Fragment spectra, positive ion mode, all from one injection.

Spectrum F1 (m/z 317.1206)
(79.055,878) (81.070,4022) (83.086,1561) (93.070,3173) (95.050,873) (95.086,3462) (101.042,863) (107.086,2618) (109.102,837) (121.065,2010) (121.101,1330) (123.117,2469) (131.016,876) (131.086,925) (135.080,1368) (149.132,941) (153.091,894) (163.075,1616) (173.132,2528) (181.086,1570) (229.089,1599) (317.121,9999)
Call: Candidate ion formulas, none certain: C18H21O3S+ (95% of fragment height); C12H22NaO8+ (77% of fragment height). Under C18H21O3S+: assigned ions: 229.089 C11H17O3S+, 181.086 C10H13O3+, 173.132 C13H17+, 163.075 C10H11O2+, 153.091 C9H13O2+, 149.132 C11H17+, 135.080 C9H11O+, 131.086 C10H11+, 131.016 C5H7O2S+, 123.117 C9H15+, 121.101 C9H13+, 121.065 C8H9O+, 109.102 C8H13+, 107.086 C8H11+, 101.042 C5H9S+, 95.086 C7H11+, 95.050 C6H7O+, 93.070 C7H9+, 83.086 C6H11+, 81.070 C6H9+, 79.055 C6H7+. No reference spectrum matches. tR 4.4 min.

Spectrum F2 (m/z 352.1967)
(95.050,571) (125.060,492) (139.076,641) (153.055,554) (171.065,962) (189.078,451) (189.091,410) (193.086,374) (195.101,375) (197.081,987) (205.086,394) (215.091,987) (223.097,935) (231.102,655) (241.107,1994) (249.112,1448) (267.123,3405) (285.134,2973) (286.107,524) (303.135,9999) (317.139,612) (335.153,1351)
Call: Low-mass fragments fit 139.076 C8H11O2+, 95.050 C6H7O+. Formula: undetermined. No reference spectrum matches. tR 4.5 min.

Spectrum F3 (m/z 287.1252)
(83.086,956) [C6H11+] (95.050,563) [C6H7O+] (97.065,453) [C6H9O+] (98.985,9999) [H4O4P+] (101.097,991) [C6H13O+] (109.065,410) [C7H9O+] (115.076,550) [C6H11O2+] (116.071,367) (123.081,496) [C8H11O+] (125.000,835) [C2H6O4P+] (135.081,475) [C9H11O+] (143.010,4858) [C2H8O5P+] (154.123,1317) (159.081,438) (165.091,392) (171.150,465) (177.092,440) (187.037,3767) [C4H12O6P+] (191.107,404) (213.160,1693) (220.105,447) (243.099,455) [C8H20O6P+ (C2H4O lost)]
Call: C10H24O7P+; most likely C10H23O7P as [M+H]+. No structure assigned. Class: Organic phosphoric acids and derivatives. tR 4.6 min.
Structure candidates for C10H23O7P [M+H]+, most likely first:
- O=P(OCCO)(OCCO)OCCCCCCO (in silico) 0.06
- CCCCOCCOP(=O)(OCCO)OCCO (in silico) 0.05
- other 0.89

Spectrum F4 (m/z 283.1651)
(86.061,819) [C4H8NO+] (101.060,980) [C5H9O2+] (105.070,602) [C8H9+] (109.065,612) [C7H9O+] (111.044,1440) [C6H7O2+] (124.076,9999) [C7H10NO+] (128.071,8105) [C6H10NO2+] (159.117,611) [C12H15+] (177.091,727) [C11H13O2+] (191.070,619) [C11H11O3+ (C3H12N2O lost)] (192.101,742) [C11H14NO2+ (C3H9NO2 lost)] (205.085,942) (205.122,619) (206.117,831) [C12H16NO2+ (C2H7NO2 lost)] (222.148,731) (234.113,1731) [C13H16NO3+ (CH7NO lost)] (238.144,1009) [C13H20NO3+ (CH3NO lost)] (247.132,921) (251.139,3178) [C13H19N2O3+ (CH4O lost)] (265.145,1119) (266.138,4848) (283.164,3659) [precursor]
Call: Best ion formula, uncertain: C14H23N2O4+. tR 4.6 min.

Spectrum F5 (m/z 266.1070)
(111.044,307) (182.050,9999) [C6H8N5S+ (C5H8O lost)] (217.107,313) (231.070,804) [C11H11N4S+ (H2O + NH3 lost)] (248.097,1688) [C11H14N5S+ (H2O lost)] (266.107,6537) [precursor]
Call: [M+H]+ of C11H15N5OS; best candidate, uncertain: CSc1nc(NCC=C(C)CO)c2[nH]cnc2n1. tR 4.7 min.
Structure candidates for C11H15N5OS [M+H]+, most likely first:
- CSc1nc(NCC=C(C)CO)c2[nH]cnc2n1 0.52
- other 0.48

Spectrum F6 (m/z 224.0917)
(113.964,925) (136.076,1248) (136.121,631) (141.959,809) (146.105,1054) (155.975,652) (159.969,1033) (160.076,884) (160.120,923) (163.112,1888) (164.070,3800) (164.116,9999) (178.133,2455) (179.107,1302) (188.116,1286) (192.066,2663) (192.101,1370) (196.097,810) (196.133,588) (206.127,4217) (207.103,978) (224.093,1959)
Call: Best ion formula, uncertain: C11H14NO4+. tR 4.7 min.

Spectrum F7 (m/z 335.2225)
(80.055,1049) (87.045,869) [C4H7O2+] (89.060,9999) (102.068,1050) (107.071,322) (122.060,372) (123.117,424) [C9H15+] (124.081,730) (133.086,6337) (146.094,390) (155.099,810) (164.105,372) (177.112,2242) (199.126,543) (221.138,679) (243.114,318) (258.112,392) (275.138,494) (283.175,424) (303.134,2419) (317.139,495) (318.135,340)
Call: C20H31O4+; most likely C20H30O4 as [M+H]+. No structure assigned. tR 4.7 min.
Structure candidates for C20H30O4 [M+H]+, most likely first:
- Prostaglandin J2, CCCCCC(O)C=CC1C(=O)C=CC1CC=CCCCC(=O)O 0.27
- other 0.73

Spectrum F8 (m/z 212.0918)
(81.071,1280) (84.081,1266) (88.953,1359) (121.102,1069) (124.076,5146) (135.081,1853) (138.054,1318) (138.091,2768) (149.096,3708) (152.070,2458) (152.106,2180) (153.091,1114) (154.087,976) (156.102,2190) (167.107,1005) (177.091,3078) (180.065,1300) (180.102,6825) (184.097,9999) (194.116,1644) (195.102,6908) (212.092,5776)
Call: Composition C10H14NO4+; not identified further. A better scan would help confirm this. tR 4.8 min.

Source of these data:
Source given for the study: environmental samples
Instrument: Q Exactive
Method: acidic mobile phase
Material: seawater dissolved organic matter
Setting: surface seawater, pier
Study: 2D-DOM I
Repository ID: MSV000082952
